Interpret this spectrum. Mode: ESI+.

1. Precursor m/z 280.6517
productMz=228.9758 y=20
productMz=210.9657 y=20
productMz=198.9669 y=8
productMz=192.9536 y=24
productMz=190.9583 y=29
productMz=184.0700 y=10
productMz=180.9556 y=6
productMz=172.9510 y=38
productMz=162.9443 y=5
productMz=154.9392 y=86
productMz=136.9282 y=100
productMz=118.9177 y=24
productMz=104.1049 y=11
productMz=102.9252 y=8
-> Reads as inorganic or metal-containing ion. Estimated probability 0.80. RT 6.3 min.

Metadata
Organism: Homo sapiens
MS platform: impact
Sample metadata: clinical group: inflammatory bowel disease; material: intestinal biopsy
Tags: IBD, Biopsy, GNPS, metabolomics
